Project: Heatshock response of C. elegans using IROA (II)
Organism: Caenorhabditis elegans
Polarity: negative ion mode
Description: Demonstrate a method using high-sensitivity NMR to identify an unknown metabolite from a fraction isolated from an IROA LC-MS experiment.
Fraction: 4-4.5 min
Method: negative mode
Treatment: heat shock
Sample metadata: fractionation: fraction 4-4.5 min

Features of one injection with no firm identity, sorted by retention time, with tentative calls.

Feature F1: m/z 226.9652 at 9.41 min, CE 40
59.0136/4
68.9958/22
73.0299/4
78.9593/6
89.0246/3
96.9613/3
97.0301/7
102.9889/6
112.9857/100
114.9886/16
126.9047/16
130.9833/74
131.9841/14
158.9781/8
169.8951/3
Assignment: Reads as inorganic or metal-containing ion. Estimated probability 0.80. The spectrum may be mixed.

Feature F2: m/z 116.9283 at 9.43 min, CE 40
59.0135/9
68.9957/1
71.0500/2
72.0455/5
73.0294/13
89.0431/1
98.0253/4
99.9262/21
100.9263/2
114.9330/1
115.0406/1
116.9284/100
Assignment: Unknown.

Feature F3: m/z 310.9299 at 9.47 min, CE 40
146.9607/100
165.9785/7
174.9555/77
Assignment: Reads as inorganic or metal-containing ion. Estimated probability 0.80.

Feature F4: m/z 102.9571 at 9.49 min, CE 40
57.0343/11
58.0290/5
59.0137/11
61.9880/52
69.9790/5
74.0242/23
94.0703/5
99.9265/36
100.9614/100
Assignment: Unknown.

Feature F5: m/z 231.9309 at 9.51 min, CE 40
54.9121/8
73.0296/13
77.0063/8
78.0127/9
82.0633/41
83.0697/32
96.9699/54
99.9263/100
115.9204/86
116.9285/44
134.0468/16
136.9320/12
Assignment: Reads as inorganic or metal-containing ion. Estimated probability 0.80.

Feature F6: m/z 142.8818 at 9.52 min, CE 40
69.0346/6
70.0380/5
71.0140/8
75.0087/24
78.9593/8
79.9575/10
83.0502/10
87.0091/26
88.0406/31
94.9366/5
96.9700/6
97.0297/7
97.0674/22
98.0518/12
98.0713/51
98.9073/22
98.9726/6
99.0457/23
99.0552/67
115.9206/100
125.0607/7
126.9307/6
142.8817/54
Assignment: Unassigned. The spectrum may be mixed.

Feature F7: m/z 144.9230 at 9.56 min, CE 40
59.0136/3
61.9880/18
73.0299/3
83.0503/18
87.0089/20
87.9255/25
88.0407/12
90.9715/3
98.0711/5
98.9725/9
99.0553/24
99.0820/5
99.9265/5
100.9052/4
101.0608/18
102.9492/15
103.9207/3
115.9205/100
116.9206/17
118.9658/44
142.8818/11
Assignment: Unassigned. The spectrum may be mixed.

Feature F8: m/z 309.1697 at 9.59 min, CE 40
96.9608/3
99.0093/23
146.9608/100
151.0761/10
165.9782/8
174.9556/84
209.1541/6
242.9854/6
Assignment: Tentative composition C17H25O5-. Some main peaks are unassigned, so the spectrum may be mixed.

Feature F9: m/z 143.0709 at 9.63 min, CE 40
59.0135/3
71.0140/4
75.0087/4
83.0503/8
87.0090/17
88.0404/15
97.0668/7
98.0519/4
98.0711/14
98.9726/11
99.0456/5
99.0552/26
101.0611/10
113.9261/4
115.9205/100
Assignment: Ion formula C7H11O3-; adduct and structure open. Some main peaks are unassigned, so the spectrum may be mixed. The spectrum may be mixed.

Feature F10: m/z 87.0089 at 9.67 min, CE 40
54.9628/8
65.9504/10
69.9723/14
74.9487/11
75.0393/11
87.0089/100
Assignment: Reads as inorganic or metal-containing ion. Estimated probability 0.65.

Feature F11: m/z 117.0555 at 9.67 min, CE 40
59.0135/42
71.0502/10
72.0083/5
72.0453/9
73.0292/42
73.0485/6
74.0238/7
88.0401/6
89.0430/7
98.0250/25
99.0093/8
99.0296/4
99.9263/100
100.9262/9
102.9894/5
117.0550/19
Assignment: Ion formula C5H9O3-; adduct and structure open. The spectrum may be mixed.

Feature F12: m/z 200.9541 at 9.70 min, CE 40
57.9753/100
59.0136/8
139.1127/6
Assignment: Reads as inorganic or metal-containing ion. Estimated probability 0.80. The spectrum may be mixed.

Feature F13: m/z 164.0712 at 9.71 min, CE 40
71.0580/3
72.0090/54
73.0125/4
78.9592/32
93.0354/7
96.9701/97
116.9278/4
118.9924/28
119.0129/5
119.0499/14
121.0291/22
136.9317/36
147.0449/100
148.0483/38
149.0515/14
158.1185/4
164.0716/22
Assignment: Precursor loses NH3 to 147.0449, CH3NO to 119.0499.

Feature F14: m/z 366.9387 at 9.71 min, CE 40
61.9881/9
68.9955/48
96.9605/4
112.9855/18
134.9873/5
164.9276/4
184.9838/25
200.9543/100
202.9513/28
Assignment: Reads as inorganic or metal-containing ion. Estimated probability 0.80.

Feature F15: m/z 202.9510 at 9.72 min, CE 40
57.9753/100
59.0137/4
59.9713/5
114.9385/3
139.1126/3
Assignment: Reads as inorganic or metal-containing ion. Estimated probability 0.80.

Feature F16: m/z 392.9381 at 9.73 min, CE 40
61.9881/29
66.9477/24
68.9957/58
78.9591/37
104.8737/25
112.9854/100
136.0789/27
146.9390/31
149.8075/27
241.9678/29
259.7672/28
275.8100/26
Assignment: Reads as inorganic or metal-containing ion. Estimated probability 0.65.
